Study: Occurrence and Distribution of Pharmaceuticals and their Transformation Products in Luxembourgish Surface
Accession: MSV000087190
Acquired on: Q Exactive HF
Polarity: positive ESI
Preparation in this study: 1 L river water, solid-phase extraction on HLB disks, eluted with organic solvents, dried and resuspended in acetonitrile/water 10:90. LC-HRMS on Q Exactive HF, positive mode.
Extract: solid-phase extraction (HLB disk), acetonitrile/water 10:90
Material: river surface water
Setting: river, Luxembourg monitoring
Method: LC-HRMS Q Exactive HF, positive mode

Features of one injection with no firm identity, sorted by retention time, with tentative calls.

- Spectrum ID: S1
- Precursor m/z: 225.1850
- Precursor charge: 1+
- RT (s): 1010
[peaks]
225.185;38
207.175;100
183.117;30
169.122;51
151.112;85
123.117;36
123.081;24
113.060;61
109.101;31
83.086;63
C14H25O2+; most likely C14H24O2 as [M+H]+. No structure assigned.
Peaks: 225.185 C14H25O2+ (precursor) | 207.175 C14H23O+ loss of H2O | 169.122 C10H17O2+ loss of C4H8 | 151.112 C10H15O+ loss of C4H10O | 123.117 C9H15+ loss of C5H10O2 | 123.081 C8H11O+ loss of C6H14O | 113.060 C6H9O2+ loss of C8H16 | 109.101 C8H13+ loss of C6H12O2 | 83.086 C6H11+ loss of C8H14O2

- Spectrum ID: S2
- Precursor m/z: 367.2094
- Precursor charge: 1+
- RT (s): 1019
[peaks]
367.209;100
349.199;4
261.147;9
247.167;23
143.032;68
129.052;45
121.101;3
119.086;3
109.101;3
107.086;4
Tentative composition C18H32NaO6+.
Peaks: 367.209 C18H32NaO6+ (precursor) | 349.199 C18H30NaO5+ loss of H2O | 261.147 C14H22NaO3+ loss of C4H10O3 | 247.167 C14H24NaO2+ loss of C4H8O4 | 143.032 C4H8NaO4+ | 129.052 C4H10NaO3+ | 121.101 C9H13+ | 119.086 C9H11+ | 109.101 C8H13+ | 107.086 C8H11+

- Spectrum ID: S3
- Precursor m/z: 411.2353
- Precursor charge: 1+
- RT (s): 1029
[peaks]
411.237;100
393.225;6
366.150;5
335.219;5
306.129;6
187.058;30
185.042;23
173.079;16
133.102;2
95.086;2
Tentative composition C20H36NaO7+.
Peaks: 411.237 C20H36NaO7+ (precursor) | 393.225 C20H34NaO6+ loss of H2O | 335.219 C18H32NaO4+ loss of C2H4O3 | 187.058 C6H12NaO5+ | 185.042 C6H10NaO5+ | 173.079 C6H14NaO4+ | 133.102 C10H13+ | 95.086 C7H11+

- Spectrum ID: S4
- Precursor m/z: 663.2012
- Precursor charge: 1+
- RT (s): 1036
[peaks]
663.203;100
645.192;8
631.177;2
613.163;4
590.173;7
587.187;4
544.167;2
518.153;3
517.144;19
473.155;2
Losses from the precursor: H2O to 645.192, CH4O to 631.177, C6H10O4 to 517.144. Formula candidates: C42H31O8+ (score 0.78, explains 87%); C28H36N2NaO15+ (score 0.09, explains 93%). If right, neutral C42H30O8, [M+H]+. Under C42H31O8+: assigned ions: 645.192 C42H29O7+, 631.177 C41H27O7+, 587.187 C40H27O5+, 517.144 C36H21O4+, 473.155 C35H21O2+.

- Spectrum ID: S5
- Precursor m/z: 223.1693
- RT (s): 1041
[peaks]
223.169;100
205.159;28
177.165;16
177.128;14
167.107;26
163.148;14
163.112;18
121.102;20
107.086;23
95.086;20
Composition C14H23O2+; not identified further. A better scan would help confirm this.
Peaks: 223.169 C14H23O2+ (precursor) | 205.159 C14H21O+ loss of H2O | 177.165 C13H21+ loss of CH2O2 | 177.128 C12H17O+ loss of C2H6O | 167.107 C10H15O2+ loss of C4H8 | 163.148 C12H19+ loss of C2H4O2 | 163.112 C11H15O+ loss of C3H8O | 121.102 C9H13+ loss of C5H10O2 | 107.086 C8H11+ loss of C6H12O2 | 95.086 C7H11+ loss of C7H12O2

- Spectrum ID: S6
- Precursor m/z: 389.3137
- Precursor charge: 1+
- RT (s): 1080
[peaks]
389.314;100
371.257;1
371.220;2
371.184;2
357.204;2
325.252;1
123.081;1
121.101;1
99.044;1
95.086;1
Composition C22H42N2NaO2+; not identified further. Another ion of the same compound would help confirm this.
Peaks: 389.314 C22H42N2NaO2+ (precursor) | 123.081 C8H11O+ | 121.101 C9H13+ | 99.044 C5H7O2+ | 95.086 C7H11+

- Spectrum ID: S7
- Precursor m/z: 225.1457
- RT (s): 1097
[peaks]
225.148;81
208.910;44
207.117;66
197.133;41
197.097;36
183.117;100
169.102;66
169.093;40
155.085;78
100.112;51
By mass alone: 100.112 C6H14N+.

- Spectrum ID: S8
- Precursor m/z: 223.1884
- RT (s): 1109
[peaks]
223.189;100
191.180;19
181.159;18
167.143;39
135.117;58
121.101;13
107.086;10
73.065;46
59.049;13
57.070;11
Unknown.
